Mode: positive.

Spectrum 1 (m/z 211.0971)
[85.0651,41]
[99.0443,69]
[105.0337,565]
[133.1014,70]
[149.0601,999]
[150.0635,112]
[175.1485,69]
[M+H]+ of C11H14O4; a weak lead is 2-(2-Hydroxyethoxy)ethyl benzoate, O=C(OCCOCCO)c1ccccc1 or something close to it. tR 3.0 min.
Fragment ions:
85.0651 = C5H9O+
99.0443 = C5H7O2+
105.0337 = C7H5O+
133.1014 = C10H13+
149.0601 = C9H9O2+
Chance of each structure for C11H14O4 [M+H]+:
42% 2-(2-Hydroxyethoxy)ethyl benzoate, O=C(OCCOCCO)c1ccccc1
58% none of these

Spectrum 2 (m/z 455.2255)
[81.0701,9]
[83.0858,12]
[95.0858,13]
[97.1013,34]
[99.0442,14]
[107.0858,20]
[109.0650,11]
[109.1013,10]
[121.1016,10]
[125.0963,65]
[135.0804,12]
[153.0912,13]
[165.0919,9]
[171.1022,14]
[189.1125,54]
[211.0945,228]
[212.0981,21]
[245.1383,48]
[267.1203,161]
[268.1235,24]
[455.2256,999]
Ion formula probably C21H36NaO9+. tR 3.1 min.
Fragment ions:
81.0701 = C6H9+
83.0858 = C6H11+
95.0858 = C7H11+
97.1013 = C7H13+
99.0442 = C5H7O2+
107.0858 = C8H11+
109.0650 = C7H9O+
109.1013 = C8H13+
121.1016 = C9H13+
125.0963 = C8H13O+
135.0804 = C9H11O+
153.0912 = C9H13O2+
165.0919 = C10H13O2+
171.1022 = C9H15O3+
189.1125 = C9H17O4+
211.0945 = C9H16NaO4+
245.1383 = C12H21O5+
267.1203 = C12H20NaO5+
455.2256 = C21H36NaO9+ precursor

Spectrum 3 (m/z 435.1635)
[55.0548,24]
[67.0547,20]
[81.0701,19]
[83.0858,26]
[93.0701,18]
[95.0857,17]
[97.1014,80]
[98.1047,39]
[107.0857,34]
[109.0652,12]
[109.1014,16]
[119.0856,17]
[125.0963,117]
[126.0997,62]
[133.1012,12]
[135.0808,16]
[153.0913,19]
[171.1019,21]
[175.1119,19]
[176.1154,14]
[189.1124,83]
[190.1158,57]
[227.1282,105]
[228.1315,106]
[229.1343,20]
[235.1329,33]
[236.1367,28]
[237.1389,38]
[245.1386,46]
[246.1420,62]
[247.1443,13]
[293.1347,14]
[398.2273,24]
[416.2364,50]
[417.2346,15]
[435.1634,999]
Ion formula probably C20H28NaO9+. Another ion of the same compound would help confirm this. tR 3.1 min.
Fragment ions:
55.0548 = C4H7+
67.0547 = C5H7+
81.0701 = C6H9+
83.0858 = C6H11+
93.0701 = C7H9+
95.0857 = C7H11+
97.1014 = C7H13+
107.0857 = C8H11+
109.0652 = C7H9O+
109.1014 = C8H13+
119.0856 = C9H11+
125.0963 = C8H13O+
133.1012 = C10H13+
135.0808 = C9H11O+
153.0913 = C9H13O2+
171.1019 = C9H15O3+
175.1119 = C12H15O+
189.1124 = C9H17O4+
227.1282 = C12H19O4+
235.1329 = C14H19O3+
245.1386 = C12H21O5+
246.1420 = C19H18+•
293.1347 = C14H22NaO5+
435.1634 = C20H28NaO9+ precursor

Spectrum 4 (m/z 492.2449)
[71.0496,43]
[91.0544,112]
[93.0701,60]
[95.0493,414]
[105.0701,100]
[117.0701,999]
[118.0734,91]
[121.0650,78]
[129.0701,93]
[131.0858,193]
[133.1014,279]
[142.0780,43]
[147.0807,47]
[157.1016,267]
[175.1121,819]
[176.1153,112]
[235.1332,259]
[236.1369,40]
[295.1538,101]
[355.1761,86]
C22H38NO11+; most likely C22H34O11 as [M+NH4]+. No structure assigned. tR 3.1 min.
Fragment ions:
71.0496 = C4H7O+
91.0544 = C7H7+
93.0701 = C7H9+
95.0493 = C6H7O+
105.0701 = C8H9+
117.0701 = C9H9+
121.0650 = C8H9O+
129.0701 = C10H9+
131.0858 = C10H11+
133.1014 = C10H13+
147.0807 = C10H11O+
157.1016 = C12H13+
175.1121 = C12H15O+
235.1332 = C14H19O3+
295.1538 = C16H23O5+
355.1761 = C18H27O7+

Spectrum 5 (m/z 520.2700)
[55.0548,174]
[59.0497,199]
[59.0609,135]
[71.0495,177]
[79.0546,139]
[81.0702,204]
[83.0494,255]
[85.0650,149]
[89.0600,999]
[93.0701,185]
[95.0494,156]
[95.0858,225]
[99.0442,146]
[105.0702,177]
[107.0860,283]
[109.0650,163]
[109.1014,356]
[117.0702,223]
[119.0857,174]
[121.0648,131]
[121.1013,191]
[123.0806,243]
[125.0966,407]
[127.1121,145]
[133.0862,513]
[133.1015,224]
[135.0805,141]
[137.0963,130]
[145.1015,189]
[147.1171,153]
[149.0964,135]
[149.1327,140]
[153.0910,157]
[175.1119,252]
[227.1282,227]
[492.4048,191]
Low-mass fragments fit 149.1327 C11H17+, 147.1171 C11H15+, 145.1015 C11H13+, 133.1015 C10H13+, 125.0966 C8H13O+, 121.1013 C9H13+, 119.0857 C9H11+, 117.0702 C9H9+, 109.1014 C8H13+, 107.0860 C8H11+, 105.0702 C8H9+, 95.0858 C7H11+, 93.0701 C7H9+, 89.0600 C4H9O2+, 81.0702 C6H9+, 79.0546 C6H7+, 71.0495 C4H7O+, 59.0609 C2H7N2+, 59.0497 C3H7O+, 55.0548 C4H7+. tR 3.1 min.

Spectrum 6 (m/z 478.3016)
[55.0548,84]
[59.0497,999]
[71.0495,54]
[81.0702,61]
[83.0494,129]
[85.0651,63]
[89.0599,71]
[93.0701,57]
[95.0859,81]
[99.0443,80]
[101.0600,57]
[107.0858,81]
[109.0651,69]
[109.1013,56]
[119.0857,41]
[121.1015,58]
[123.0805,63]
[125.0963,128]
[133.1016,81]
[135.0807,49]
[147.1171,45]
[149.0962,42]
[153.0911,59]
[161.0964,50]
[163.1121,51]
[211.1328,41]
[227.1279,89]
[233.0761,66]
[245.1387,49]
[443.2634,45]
C23H44NO9+; most likely C23H40O9 as [M+NH4]+. No structure assigned. tR 3.1 min.
Fragment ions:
55.0548 = C4H7+
59.0497 = C3H7O+
71.0495 = C4H7O+
81.0702 = C6H9+
83.0494 = C5H7O+
85.0651 = C5H9O+
89.0599 = C4H9O2+
93.0701 = C7H9+
95.0859 = C7H11+
99.0443 = C5H7O2+
101.0600 = C5H9O2+
107.0858 = C8H11+
109.0651 = C7H9O+
109.1013 = C8H13+
119.0857 = C9H11+
121.1015 = C9H13+
123.0805 = C8H11O+
125.0963 = C8H13O+
133.1016 = C10H13+
135.0807 = C9H11O+
147.1171 = C11H15+
149.0962 = C10H13O+
153.0911 = C9H13O2+
161.0964 = C11H13O+
163.1121 = C11H15O+
211.1328 = C12H19O3+
227.1279 = C12H19O4+
245.1387 = C12H21O5+
443.2634 = C23H39O8+

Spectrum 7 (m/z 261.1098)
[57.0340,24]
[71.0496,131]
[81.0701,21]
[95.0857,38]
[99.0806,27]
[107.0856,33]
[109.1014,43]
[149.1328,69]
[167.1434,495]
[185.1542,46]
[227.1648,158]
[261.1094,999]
The ion is C13H18NaO4+. Another ion of the same compound would help confirm this. tR 3.1 min.

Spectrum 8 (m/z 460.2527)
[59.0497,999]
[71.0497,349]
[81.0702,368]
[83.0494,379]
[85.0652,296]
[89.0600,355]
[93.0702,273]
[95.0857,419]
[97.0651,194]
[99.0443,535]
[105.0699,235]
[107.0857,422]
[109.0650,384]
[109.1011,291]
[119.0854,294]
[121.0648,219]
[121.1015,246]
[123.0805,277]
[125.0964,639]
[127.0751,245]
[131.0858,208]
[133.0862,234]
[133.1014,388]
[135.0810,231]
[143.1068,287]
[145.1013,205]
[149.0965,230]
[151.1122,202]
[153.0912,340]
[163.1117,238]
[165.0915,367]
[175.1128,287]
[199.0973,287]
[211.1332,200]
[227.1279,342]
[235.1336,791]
Ion formula probably C22H38NO9+. tR 3.1 min.
Fragment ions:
59.0497 = C3H7O+
71.0497 = C4H7O+
81.0702 = C6H9+
83.0494 = C5H7O+
85.0652 = C5H9O+
89.0600 = C4H9O2+
93.0702 = C7H9+
95.0857 = C7H11+
97.0651 = C6H9O+
99.0443 = C5H7O2+
105.0699 = C8H9+
107.0857 = C8H11+
109.0650 = C7H9O+
109.1011 = C8H13+
119.0854 = C9H11+
121.0648 = C8H9O+
121.1015 = C9H13+
123.0805 = C8H11O+
125.0964 = C8H13O+
127.0751 = C7H11O2+
131.0858 = C10H11+
133.0862 = C6H13O3+
133.1014 = C10H13+
135.0810 = C9H11O+
143.1068 = C8H15O2+
145.1013 = C11H13+
149.0965 = C10H13O+
151.1122 = C10H15O+
153.0912 = C9H13O2+
163.1117 = C11H15O+
165.0915 = C10H13O2+
175.1128 = C12H15O+
199.0973 = C10H15O4+
211.1332 = C12H19O3+
227.1279 = C12H19O4+
235.1336 = C14H19O3+

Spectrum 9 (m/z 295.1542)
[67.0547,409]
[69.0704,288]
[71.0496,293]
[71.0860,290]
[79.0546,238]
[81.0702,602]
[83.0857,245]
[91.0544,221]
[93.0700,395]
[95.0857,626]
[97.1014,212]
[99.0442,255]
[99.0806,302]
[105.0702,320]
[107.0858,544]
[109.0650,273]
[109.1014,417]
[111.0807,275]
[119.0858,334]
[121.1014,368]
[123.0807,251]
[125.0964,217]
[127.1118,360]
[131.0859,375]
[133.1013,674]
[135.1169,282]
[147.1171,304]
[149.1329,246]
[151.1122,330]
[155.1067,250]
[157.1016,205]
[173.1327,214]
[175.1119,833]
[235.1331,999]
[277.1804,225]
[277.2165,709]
C16H23O5+; most likely C16H22O5 as [M+H]+. No structure assigned. This scan alone may not settle the call. tR 3.1 min.
Fragment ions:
67.0547 = C5H7+
69.0704 = C5H9+
71.0496 = C4H7O+
71.0860 = C5H11+
79.0546 = C6H7+
81.0702 = C6H9+
83.0857 = C6H11+
91.0544 = C7H7+
93.0700 = C7H9+
95.0857 = C7H11+
97.1014 = C7H13+
99.0442 = C5H7O2+
99.0806 = C6H11O+
105.0702 = C8H9+
107.0858 = C8H11+
109.0650 = C7H9O+
109.1014 = C8H13+
111.0807 = C7H11O+
119.0858 = C9H11+
121.1014 = C9H13+
123.0807 = C8H11O+
125.0964 = C8H13O+
127.1118 = C8H15O+
131.0859 = C10H11+
133.1013 = C10H13+
135.1169 = C10H15+
147.1171 = C11H15+
149.1329 = C11H17+
151.1122 = C10H15O+
155.1067 = C9H15O2+
157.1016 = C12H13+
173.1327 = C13H17+
175.1119 = C12H15O+
235.1331 = C14H19O3+

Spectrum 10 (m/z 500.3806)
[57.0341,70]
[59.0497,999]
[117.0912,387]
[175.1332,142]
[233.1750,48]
Likely PPG (8), CC(O)COC(C)COC(C)COC(C)COC(C)COC(C)COC(C)COC(C)CO (C24H50O9, [M+NH4]+). Class: Organooxygen compounds. tR 3.1 min.
Fragment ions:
57.0341 = C3H5O+
59.0497 = C3H7O+
117.0912 = C6H13O2+
175.1332 = C9H19O3+
233.1750 = C12H25O4+
Chance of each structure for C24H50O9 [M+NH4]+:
72% PPG (8), CC(O)COC(C)COC(C)COC(C)COC(C)COC(C)COC(C)COC(C)CO
6% CC(O)COC(C)COC(C)COC(C)COCC(C)OCC(C)OCC(C)OCC(C)O
22% none of these

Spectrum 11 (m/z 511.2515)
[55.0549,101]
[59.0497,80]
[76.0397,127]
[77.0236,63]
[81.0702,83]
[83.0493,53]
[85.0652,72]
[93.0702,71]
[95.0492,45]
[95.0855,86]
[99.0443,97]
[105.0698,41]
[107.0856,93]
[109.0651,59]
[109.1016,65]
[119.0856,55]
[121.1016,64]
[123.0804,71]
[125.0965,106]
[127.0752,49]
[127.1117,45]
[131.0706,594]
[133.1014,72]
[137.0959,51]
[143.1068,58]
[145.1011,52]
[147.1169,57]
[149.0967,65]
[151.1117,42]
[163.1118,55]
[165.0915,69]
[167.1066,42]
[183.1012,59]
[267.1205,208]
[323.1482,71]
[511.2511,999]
C24H40NaO10+; most likely C24H40O10 as [M+Na]+. No structure assigned. Another ion of the same compound would help confirm this. tR 3.1 min.
Fragment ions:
55.0549 = C4H7+
59.0497 = C3H7O+
77.0236 = C2H5O3+
81.0702 = C6H9+
83.0493 = C5H7O+
85.0652 = C5H9O+
93.0702 = C7H9+
95.0492 = C6H7O+
95.0855 = C7H11+
99.0443 = C5H7O2+
105.0698 = C8H9+
107.0856 = C8H11+
109.0651 = C7H9O+
109.1016 = C8H13+
119.0856 = C9H11+
121.1016 = C9H13+
123.0804 = C8H11O+
125.0965 = C8H13O+
127.0752 = C7H11O2+
127.1117 = C8H15O+
131.0706 = C6H11O3+
133.1014 = C10H13+
137.0959 = C9H13O+
143.1068 = C8H15O2+
145.1011 = C11H13+
147.1169 = C11H15+
149.0967 = C10H13O+
151.1117 = C10H15O+
163.1118 = C11H15O+
165.0915 = C10H13O2+
167.1066 = C10H15O2+
183.1012 = C10H15O3+
267.1205 = C12H20NaO5+
511.2511 = C24H40NaO10+ precursor

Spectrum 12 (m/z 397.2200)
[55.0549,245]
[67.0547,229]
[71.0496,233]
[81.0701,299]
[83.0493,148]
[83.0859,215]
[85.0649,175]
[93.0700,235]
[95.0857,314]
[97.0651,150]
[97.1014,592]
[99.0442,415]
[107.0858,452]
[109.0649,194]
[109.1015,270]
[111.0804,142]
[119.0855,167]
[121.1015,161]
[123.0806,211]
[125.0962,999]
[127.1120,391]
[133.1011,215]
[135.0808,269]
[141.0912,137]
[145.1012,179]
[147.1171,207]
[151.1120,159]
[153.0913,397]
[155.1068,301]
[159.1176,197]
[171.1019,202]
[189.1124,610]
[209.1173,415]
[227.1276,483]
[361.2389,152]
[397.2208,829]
Ion formula probably C19H34NaO7+. Another ion of the same compound would help confirm this. tR 3.1 min.
Fragment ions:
55.0549 = C4H7+
67.0547 = C5H7+
71.0496 = C4H7O+
81.0701 = C6H9+
83.0493 = C5H7O+
83.0859 = C6H11+
85.0649 = C5H9O+
93.0700 = C7H9+
95.0857 = C7H11+
97.0651 = C6H9O+
97.1014 = C7H13+
99.0442 = C5H7O2+
107.0858 = C8H11+
109.0649 = C7H9O+
109.1015 = C8H13+
111.0804 = C7H11O+
119.0855 = C9H11+
121.1015 = C9H13+
123.0806 = C8H11O+
125.0962 = C8H13O+
127.1120 = C8H15O+
133.1011 = C10H13+
135.0808 = C9H11O+
141.0912 = C8H13O2+
145.1012 = C11H13+
147.1171 = C11H15+
151.1120 = C10H15O+
153.0913 = C9H13O2+
155.1068 = C9H15O2+
159.1176 = C12H15+
171.1019 = C9H15O3+
189.1124 = C9H17O4+
209.1173 = C12H17O3+
227.1276 = C12H19O4+
397.2208 = C19H34NaO7+ precursor

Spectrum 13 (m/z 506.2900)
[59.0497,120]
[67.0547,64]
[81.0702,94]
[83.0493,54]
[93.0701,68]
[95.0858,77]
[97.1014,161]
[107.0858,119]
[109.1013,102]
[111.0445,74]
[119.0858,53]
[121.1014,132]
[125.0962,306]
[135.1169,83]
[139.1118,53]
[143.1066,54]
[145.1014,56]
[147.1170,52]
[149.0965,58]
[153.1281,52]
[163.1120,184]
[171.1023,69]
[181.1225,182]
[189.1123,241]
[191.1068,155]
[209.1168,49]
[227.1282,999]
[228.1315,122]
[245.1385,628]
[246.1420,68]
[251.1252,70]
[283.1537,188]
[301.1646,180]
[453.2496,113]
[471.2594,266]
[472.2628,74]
Low-mass fragments fit 171.1023 C9H15O3+, 153.1281 C10H17O+, 147.1170 C11H15+, 145.1014 C11H13+, 135.1169 C10H15+, 121.1014 C9H13+, 119.0858 C9H11+, 111.0445 C6H7O2+, 109.1013 C8H13+, 107.0858 C8H11+, 97.1014 C7H13+, 95.0858 C7H11+, 93.0701 C7H9+, 81.0702 C6H9+, 67.0547 C5H7+, 59.0497 C3H7O+. tR 3.1 min.

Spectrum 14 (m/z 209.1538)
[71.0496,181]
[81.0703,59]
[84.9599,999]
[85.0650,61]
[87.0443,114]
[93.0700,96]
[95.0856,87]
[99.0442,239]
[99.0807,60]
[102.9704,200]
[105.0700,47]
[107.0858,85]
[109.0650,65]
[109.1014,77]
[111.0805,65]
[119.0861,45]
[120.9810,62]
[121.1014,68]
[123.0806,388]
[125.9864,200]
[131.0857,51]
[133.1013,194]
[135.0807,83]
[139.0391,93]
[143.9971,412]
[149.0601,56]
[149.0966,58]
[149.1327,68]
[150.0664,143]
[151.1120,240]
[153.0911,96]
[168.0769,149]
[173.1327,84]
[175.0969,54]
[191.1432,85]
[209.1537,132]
C13H21O2+; most likely C13H20O2 as [M+H]+. No structure assigned. Much of the strong signal is not assigned to this ion. tR 3.1 min.

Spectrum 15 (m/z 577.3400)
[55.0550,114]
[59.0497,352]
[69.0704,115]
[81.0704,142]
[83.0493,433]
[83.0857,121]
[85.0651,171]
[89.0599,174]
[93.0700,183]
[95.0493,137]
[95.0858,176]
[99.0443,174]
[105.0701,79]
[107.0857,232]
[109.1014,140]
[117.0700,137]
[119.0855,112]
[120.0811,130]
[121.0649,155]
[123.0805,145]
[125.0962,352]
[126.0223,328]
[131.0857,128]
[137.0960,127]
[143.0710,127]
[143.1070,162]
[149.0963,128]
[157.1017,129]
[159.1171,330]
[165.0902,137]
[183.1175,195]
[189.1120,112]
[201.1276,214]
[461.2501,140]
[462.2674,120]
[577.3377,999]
Low-mass fragments fit 159.1171 C12H15+, 157.1017 C12H13+, 143.0710 C7H11O3+, 131.0857 C10H11+, 120.0811 C8H10N+, 119.0855 C9H11+, 117.0700 C9H9+, 109.1014 C8H13+, 107.0857 C8H11+, 105.0701 C8H9+, 95.0858 C7H11+, 93.0700 C7H9+, 89.0599 C4H9O2+, 83.0857 C6H11+, 81.0704 C6H9+, 69.0704 C5H9+, 59.0497 C3H7O+, 55.0550 C4H7+. tR 3.1 min.

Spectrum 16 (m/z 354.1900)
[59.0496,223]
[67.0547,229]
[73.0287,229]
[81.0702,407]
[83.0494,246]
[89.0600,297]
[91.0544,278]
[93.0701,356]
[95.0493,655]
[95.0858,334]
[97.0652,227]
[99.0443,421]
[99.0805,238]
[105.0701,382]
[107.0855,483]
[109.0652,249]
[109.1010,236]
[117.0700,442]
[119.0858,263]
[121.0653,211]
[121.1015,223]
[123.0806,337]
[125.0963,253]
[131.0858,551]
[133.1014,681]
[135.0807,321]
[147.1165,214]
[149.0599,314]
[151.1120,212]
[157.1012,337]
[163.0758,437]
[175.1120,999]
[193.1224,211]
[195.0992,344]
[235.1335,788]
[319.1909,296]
Ion formula probably C18H28NO6+. This scan alone may not settle the call. tR 3.1 min.
Fragment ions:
59.0496 = C3H7O+
67.0547 = C5H7+
73.0287 = C3H5O2+
81.0702 = C6H9+
83.0494 = C5H7O+
89.0600 = C4H9O2+
91.0544 = C7H7+
93.0701 = C7H9+
95.0493 = C6H7O+
95.0858 = C7H11+
97.0652 = C6H9O+
99.0443 = C5H7O2+
99.0805 = C6H11O+
105.0701 = C8H9+
107.0855 = C8H11+
109.0652 = C7H9O+
109.1010 = C8H13+
117.0700 = C9H9+
119.0858 = C9H11+
121.0653 = C8H9O+
121.1015 = C9H13+
123.0806 = C8H11O+
125.0963 = C8H13O+
131.0858 = C10H11+
133.1014 = C10H13+
135.0807 = C9H11O+
147.1165 = C11H15+
149.0599 = C9H9O2+
151.1120 = C10H15O+
157.1012 = C12H13+
163.0758 = C10H11O2+
175.1120 = C12H15O+
193.1224 = C12H17O2+
235.1335 = C14H19O3+

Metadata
Species: Homo sapiens
Mass spectrometer: Q Exactive
Sample: extract: ethanol-water (9:1); method: C18 reverse phase, positive ESI, Q Exactive; material: feces; time: day 7
Accession: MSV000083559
